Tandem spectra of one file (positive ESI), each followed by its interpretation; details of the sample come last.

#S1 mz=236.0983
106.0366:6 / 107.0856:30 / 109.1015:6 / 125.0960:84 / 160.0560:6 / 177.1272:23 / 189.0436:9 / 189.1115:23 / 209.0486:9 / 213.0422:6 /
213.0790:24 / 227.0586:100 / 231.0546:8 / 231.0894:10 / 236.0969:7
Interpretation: No annotation. tR 231 s.

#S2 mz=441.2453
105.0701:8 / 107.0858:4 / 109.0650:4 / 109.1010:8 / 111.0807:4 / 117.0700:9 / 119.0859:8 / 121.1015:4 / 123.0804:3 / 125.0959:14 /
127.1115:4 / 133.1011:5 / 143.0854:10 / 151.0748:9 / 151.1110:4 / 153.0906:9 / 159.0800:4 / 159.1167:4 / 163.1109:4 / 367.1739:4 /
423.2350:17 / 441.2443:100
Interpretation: Small ions: 159.1167 C12H15+, 143.0854 C11H11+, 133.1011 C10H13+, 123.0804 C8H11O+, 119.0859 C9H11+, 117.0700 C9H9+, 111.0807 C7H11O+, 109.1010 C8H13+, 109.0650 C7H9O+, 107.0858 C8H11+, 105.0701 C8H9+. tR 232 s.

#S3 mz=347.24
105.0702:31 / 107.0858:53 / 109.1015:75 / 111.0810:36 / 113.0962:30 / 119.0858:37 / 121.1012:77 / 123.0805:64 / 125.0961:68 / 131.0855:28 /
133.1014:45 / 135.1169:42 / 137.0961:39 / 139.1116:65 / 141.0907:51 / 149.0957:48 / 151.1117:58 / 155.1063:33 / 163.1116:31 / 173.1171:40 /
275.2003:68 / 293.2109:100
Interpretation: Small ions: 151.1117 C10H15O+, 137.0961 C9H13O+, 135.1169 C10H15+, 133.1014 C10H13+, 131.0855 C10H11+, 125.0961 C8H13O+, 123.0805 C8H11O+, 119.0858 C9H11+, 113.0962 C7H13O+, 111.0810 C7H11O+, 109.1015 C8H13+, 107.0858 C8H11+, 105.0702 C8H9+. tR 232 s.

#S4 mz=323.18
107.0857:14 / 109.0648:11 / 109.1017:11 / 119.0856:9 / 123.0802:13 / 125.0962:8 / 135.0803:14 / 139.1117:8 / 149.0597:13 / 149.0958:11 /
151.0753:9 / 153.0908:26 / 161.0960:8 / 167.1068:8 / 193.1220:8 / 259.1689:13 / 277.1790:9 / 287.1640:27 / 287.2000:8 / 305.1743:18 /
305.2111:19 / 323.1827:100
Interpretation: Small ions: 139.1117 C9H15O+, 125.0962 C8H13O+, 119.0856 C9H11+, 109.1017 C8H13+, 109.0648 C7H9O+, 107.0857 C8H11+. tR 232 s.

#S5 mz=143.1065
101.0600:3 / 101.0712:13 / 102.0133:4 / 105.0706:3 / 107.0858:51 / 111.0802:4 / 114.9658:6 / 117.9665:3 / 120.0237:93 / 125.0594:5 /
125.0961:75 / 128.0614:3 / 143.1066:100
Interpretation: Small ions: 125.0961 C8H13O+, 101.0712 C4H9N2O+. tR 233 s.

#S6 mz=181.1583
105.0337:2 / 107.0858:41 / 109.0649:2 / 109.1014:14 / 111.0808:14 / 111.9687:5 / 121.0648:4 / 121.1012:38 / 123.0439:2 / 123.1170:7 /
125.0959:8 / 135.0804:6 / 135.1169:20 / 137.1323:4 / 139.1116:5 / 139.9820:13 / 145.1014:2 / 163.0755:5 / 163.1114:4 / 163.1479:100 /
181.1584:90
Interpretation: Small ions: 163.1479 C12H19+, 135.1169 C10H15+, 123.1170 C9H15+, 111.0808 C7H11O+, 109.1014 C8H13+, 107.0858 C8H11+. tR 233 s.

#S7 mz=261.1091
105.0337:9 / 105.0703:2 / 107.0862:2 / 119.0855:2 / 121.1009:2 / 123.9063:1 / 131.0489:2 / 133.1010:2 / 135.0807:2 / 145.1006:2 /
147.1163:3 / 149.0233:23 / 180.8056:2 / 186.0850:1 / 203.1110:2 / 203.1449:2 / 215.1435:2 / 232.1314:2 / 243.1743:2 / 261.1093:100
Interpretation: Small ions: 147.1163 C11H15+, 145.1006 C11H13+, 135.0807 C9H11O+, 133.1010 C10H13+, 119.0855 C9H11+, 107.0862 C8H11+, 105.0703 C8H9+. tR 233 s.

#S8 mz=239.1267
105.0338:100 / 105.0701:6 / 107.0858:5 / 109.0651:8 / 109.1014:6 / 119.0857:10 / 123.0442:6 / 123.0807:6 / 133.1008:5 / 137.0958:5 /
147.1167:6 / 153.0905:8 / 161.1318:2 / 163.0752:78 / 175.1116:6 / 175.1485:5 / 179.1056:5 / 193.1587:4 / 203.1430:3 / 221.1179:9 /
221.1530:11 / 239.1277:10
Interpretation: Small ions: 147.1167 C11H15+, 123.0807 C8H11O+, 123.0442 C7H7O2+, 119.0857 C9H11+, 109.1014 C8H13+, 109.0651 C7H9O+, 105.0701 C8H9+. tR 233 s.

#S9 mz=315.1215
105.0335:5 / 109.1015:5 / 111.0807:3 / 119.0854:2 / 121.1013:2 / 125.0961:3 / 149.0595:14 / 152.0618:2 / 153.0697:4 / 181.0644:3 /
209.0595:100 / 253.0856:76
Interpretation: Unassigned. tR 233 s.

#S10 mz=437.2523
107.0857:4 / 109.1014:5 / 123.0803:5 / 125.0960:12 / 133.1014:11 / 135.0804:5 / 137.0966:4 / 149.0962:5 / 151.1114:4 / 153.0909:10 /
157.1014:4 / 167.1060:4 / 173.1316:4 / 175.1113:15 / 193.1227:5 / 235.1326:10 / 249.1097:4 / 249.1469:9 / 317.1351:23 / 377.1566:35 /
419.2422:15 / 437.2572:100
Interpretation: Small ions: 173.1316 C13H17+, 157.1014 C12H13+, 149.0962 C10H13O+, 137.0966 C9H13O+, 135.0804 C9H11O+, 133.1014 C10H13+, 109.1014 C8H13+, 107.0857 C8H11+. tR 234 s.

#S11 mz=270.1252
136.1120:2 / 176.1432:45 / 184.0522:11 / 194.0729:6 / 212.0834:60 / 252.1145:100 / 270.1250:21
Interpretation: Unknown. tR 235 s.

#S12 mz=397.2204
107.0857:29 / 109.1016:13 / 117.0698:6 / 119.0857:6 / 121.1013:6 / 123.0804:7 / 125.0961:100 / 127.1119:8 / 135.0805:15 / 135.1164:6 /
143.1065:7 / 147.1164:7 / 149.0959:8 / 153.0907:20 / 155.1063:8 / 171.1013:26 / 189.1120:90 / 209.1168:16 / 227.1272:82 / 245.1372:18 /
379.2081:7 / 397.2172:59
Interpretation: Small ions: 147.1164 C11H15+, 135.1164 C10H15+, 135.0805 C9H11O+, 127.1119 C8H15O+, 125.0961 C8H13O+, 123.0804 C8H11O+, 119.0857 C9H11+, 117.0698 C9H9+, 109.1016 C8H13+, 107.0857 C8H11+. tR 236 s.

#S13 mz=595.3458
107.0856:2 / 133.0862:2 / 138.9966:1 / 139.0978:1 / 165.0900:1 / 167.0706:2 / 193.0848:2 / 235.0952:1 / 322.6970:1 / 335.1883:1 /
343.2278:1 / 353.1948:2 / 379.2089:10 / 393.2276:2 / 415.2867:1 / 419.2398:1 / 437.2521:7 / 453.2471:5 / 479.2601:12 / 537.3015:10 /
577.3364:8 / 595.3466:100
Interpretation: Small ions: 139.0978 C6H11N4+, 133.0862 C6H13O3+, 107.0856 C8H11+. Often a marker: 133.0862 (polyethylene glycol unit); isomers are possible. tR 236 s.

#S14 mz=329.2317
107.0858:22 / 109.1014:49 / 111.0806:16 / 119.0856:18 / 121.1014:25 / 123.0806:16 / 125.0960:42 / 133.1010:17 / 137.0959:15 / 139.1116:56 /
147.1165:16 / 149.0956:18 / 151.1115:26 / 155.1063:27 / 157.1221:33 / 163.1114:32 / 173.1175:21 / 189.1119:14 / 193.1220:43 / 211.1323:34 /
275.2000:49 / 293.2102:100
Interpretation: Small ions: 173.1175 C9H17O3+, 125.0960 C8H13O+, 123.0806 C8H11O+, 119.0856 C9H11+, 111.0806 C7H11O+, 109.1014 C8H13+, 107.0858 C8H11+. tR 237 s.

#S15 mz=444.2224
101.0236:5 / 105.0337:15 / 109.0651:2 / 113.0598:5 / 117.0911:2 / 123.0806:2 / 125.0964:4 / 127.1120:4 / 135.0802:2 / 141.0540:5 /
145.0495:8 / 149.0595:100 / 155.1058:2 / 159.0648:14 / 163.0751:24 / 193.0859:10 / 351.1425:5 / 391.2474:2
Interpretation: Small ions: 101.0236 C4H5O3+. tR 238 s.

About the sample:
Acquired on: qExactive
Method: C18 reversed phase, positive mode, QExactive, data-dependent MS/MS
Run type: blank
Title: Fermentation Festival Samples GNPS
